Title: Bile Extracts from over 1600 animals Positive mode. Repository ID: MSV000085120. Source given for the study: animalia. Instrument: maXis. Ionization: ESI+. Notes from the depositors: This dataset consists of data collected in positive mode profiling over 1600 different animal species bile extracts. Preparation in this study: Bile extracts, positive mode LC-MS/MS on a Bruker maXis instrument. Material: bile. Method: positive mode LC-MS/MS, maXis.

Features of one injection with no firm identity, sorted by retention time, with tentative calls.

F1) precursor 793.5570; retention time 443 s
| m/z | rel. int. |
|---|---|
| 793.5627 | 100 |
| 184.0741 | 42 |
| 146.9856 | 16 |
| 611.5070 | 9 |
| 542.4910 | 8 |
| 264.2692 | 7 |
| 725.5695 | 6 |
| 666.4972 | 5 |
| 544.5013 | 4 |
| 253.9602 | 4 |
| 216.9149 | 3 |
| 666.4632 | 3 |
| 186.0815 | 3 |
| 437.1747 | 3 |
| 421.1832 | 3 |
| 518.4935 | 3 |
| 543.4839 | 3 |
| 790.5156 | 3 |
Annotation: Tentative composition C45H79NO8P+.

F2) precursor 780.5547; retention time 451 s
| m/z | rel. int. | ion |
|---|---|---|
| 184.0727 | 100 |  |
| 146.9836 | 27 |  |
| 597.4872 | 15 |  |
| 780.5528 | 9 | C42H80NNaO8P+ (precursor) |
| 721.4754 | 7 | C39H71NaO8P+ |
| 575.4960 | 5 |  |
| 722.4842 | 5 |  |
| 598.4838 | 5 |  |
| 599.4993 | 3 |  |
| 576.5027 | 3 |  |
Annotation: Tentative composition C42H80NNaO8P+. Likely class: Glycerophospholipids. Confidence 0.62.

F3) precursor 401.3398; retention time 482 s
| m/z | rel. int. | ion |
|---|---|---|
| 401.3421 | 100 | C27H45O2+ (precursor) |
| 383.3335 | 34 | C27H43O+ |
| 95.0871 | 30 | C7H11+ |
| 109.0996 | 29 |  |
| 175.1135 | 27 | C12H15O+ |
| 159.1161 | 25 | C12H15+ |
| 365.3206 | 18 | C27H41+ |
| 147.1217 | 17 |  |
| 145.1035 | 16 |  |
| 135.1182 | 16 | C10H15+ |
| 253.1964 | 15 |  |
| 157.1028 | 15 | C12H13+ |
| 211.1478 | 14 | C16H19+ |
| 229.1596 | 14 | C16H21O+ |
| 161.0966 | 11 | C11H13O+ |
| 163.1490 | 11 | C12H19+ |
| 384.3280 | 11 |  |
| 173.1327 | 11 | C13H17+ |
Annotation: Tentatively 7-Oxocholesterol, CC(C)CCCC(C)C1CCC2C3C(=O)C=C4CC(O)CCC4(C)C3CCC12C (C27H44O2, [M+H]+). Confidence 0.68.
Structure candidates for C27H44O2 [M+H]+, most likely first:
  7-Oxocholesterol, CC(C)CCCC(C)C1CCC2C3C(=O)C=C4CC(O)CCC4(C)C3CCC12C 0.68
  5.alpha.Cholest-7-ene-3.beta.ol-6-one, CC(C)CCCC(C)C1CCC2C3=CC(=O)C4CC(O)CCC4(C)C3CCC21C 0.09
  CC(C)CCCC(C)C1CCC2C3=C(C(=O)CC21C)C1(C)CCC(O)CC1CC3 0.07
  CCCCCCCCC1CCC2C3C(=O)C=C4CC(O)CCC4(C)C3CCC12C 0.03
  CC(C)CCCC(C)C1CCC2C3C(C=O)=C4CC(O)CCC4(C)C3CCC12C 0.03
  not listed 0.10

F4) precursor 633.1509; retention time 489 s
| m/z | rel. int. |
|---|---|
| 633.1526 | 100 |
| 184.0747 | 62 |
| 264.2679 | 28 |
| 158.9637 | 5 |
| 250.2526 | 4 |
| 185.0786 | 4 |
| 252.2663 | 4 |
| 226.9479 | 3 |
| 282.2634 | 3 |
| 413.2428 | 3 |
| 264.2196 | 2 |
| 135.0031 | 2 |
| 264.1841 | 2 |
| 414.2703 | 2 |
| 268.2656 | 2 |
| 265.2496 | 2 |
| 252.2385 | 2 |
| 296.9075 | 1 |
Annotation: Likely siloxane background ion. This scan alone may not settle the call. Confidence 0.90.

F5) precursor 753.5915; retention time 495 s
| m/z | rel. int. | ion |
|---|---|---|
| 413.2643 | 100 |  |
| 184.0720 | 66 |  |
| 146.9826 | 53 | C2H5NaO4P+ |
| 570.5186 | 37 |  |
| 414.2668 | 36 |  |
| 694.5095 | 24 | C38H74NNaO6P+ |
| 571.5222 | 15 |  |
| 695.5101 | 14 | C37H73N2NaO6P+ |
| 301.1360 | 10 |  |
| 697.4540 | 10 |  |
| 753.5869 | 9 | C41H83N2NaO6P+ (precursor) |
| 415.2697 | 8 |  |
| 551.5004 | 7 |  |
| 572.5224 | 7 |  |
| 573.4901 | 7 |  |
| 189.0117 | 6 |  |
| 697.4915 | 6 |  |
| 571.4612 | 5 |  |
Annotation: Tentative composition C41H83N2NaO6P+. Confidence 0.64.

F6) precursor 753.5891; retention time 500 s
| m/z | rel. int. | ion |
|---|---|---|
| 184.0740 | 100 |  |
| 570.5212 | 84 |  |
| 146.9817 | 51 |  |
| 694.5187 | 49 | C38H74NNaO6P+ |
| 571.5259 | 33 |  |
| 695.5193 | 29 |  |
| 573.4865 | 19 |  |
| 753.5955 | 19 | C41H83N2NaO6P+ (precursor) |
| 413.2660 | 16 |  |
| 185.0738 | 14 |  |
| 551.5046 | 13 |  |
| 414.2669 | 12 |  |
| 570.4439 | 11 |  |
| 572.5400 | 11 |  |
| 697.4800 | 10 |  |
| 413.2232 | 8 |  |
| 695.4560 | 7 |  |
| 698.4777 | 6 |  |
Annotation: Tentative composition C41H83N2NaO6P+. Confidence 0.67.

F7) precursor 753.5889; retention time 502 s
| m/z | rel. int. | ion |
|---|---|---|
| 184.0744 | 100 |  |
| 570.5190 | 81 |  |
| 694.5145 | 55 | C38H74NNaO6P+ |
| 146.9836 | 49 |  |
| 571.5237 | 35 |  |
| 695.5176 | 23 |  |
| 753.5859 | 17 | C41H83N2NaO6P+ (precursor) |
| 570.4370 | 11 |  |
| 551.5080 | 11 |  |
| 573.4765 | 10 |  |
| 572.5251 | 9 |  |
| 697.4811 | 9 |  |
| 696.5288 | 9 | C38H76NNaO6P+ |
| 552.5079 | 8 |  |
| 696.4941 | 6 |  |
| 184.0396 | 6 |  |
| 185.0753 | 6 |  |
| 695.4266 | 5 |  |
Annotation: Tentative composition C41H83N2NaO6P+. Likely class: Sphingolipids. Confidence 0.81.

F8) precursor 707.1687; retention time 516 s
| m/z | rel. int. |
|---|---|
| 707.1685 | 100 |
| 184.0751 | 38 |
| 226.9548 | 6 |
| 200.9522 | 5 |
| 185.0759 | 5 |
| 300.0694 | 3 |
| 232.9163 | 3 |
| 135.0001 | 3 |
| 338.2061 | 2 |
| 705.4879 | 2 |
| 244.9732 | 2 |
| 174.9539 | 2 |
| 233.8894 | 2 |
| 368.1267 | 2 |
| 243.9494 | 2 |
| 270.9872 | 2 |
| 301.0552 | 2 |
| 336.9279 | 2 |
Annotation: Likely siloxane background ion. This scan alone may not settle the call. Confidence 0.93.

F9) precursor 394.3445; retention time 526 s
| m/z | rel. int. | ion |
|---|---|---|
| 394.3446 | 100 | C28H44N+ (precursor) |
| 134.0968 | 19 | C9H12N+ |
| 322.2547 | 3 | C23H32N+ |
| 134.0670 | 2 |  |
| 323.2375 | 2 |  |
| 355.2436 | 1 |  |
| 324.2659 | 1 | C23H34N+ |
| 323.2021 | 1 |  |
| 282.2062 | 1 |  |
| 324.2328 | 1 |  |
| 135.1105 | 1 |  |
| 134.1273 | 1 |  |
| 353.7226 | 1 |  |
| 321.2485 | 1 |  |
Annotation: Tentatively DODPA, CC(C)(C)CC(C)(C)c1ccc(Nc2ccc(C(C)(C)CC(C)(C)C)cc2)cc1 (C28H43N, [M+H]+). Confidence 0.70.
Structure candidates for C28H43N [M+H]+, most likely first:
  DODPA, CC(C)(C)CC(C)(C)c1ccc(Nc2ccc(C(C)(C)CC(C)(C)C)cc2)cc1 0.70
  CCC(C)CC(C)(C)c1ccc(Nc2ccc(C(C)(C)CC(C)(C)C)cc2)cc1 0.04
  not listed 0.26

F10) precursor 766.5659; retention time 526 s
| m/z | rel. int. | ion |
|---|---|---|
| 184.0744 | 100 |  |
| 484.3036 | 14 |  |
| 146.9850 | 12 | C4H4O4P+ |
| 226.9490 | 11 |  |
| 186.0769 | 10 |  |
| 766.5695 | 9 | C44H81NO7P+ (precursor) |
| 200.9510 | 8 |  |
| 185.0770 | 6 |  |
| 164.0123 | 5 |  |
| 326.8957 | 3 |  |
| 627.5298 | 3 |  |
| 184.0265 | 3 |  |
| 242.9362 | 3 |  |
| 206.9039 | 2 |  |
| 723.4951 | 2 |  |
| 485.3394 | 2 |  |
| 436.8835 | 2 |  |
| 125.1060 | 2 |  |
Annotation: Tentative composition C44H81NO7P+. Confidence 0.61.

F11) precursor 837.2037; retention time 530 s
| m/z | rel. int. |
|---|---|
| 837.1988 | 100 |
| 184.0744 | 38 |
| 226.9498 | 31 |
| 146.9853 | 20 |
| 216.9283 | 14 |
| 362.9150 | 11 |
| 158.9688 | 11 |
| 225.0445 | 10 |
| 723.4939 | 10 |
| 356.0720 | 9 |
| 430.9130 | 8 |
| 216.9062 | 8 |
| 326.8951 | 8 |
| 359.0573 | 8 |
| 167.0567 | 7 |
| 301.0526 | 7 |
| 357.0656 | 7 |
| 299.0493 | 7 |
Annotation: Likely siloxane background ion. This scan alone may not settle the call. Confidence 0.93.

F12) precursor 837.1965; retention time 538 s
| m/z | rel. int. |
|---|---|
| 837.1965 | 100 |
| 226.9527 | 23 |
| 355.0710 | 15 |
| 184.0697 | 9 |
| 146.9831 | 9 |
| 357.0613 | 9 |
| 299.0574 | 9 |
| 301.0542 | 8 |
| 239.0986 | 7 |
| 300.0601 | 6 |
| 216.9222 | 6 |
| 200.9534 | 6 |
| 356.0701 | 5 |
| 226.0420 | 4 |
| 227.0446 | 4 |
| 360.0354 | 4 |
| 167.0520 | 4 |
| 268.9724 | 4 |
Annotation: Likely siloxane background ion. This scan alone may not settle the call. Confidence 0.93.

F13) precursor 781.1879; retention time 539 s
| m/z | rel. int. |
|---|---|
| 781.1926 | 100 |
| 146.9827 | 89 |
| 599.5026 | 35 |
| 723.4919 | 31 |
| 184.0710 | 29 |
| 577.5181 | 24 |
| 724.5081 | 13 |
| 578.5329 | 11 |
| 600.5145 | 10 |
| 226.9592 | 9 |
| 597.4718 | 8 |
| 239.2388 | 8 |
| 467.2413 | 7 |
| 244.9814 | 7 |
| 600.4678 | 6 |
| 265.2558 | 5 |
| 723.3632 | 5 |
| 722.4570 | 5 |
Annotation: Likely siloxane background ion. This scan alone may not settle the call. Confidence 0.93.

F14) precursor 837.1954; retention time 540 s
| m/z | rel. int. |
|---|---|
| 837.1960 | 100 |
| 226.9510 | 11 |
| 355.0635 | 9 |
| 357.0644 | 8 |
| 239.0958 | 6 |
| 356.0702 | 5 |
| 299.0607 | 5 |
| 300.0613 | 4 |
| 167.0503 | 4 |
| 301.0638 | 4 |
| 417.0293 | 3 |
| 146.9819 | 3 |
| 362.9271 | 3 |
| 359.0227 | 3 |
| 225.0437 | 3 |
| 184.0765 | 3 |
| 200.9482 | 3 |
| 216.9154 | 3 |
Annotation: Likely siloxane background ion. This scan alone may not settle the call. Confidence 0.93.

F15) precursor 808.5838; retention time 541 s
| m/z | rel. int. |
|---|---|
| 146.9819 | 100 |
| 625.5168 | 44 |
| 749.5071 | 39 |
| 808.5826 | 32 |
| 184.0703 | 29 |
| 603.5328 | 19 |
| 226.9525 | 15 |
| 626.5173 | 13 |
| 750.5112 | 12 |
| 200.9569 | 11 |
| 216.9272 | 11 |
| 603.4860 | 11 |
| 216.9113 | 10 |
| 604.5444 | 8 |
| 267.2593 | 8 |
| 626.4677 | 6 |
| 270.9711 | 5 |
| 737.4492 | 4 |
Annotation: Tentative composition C46H83NO8P+.
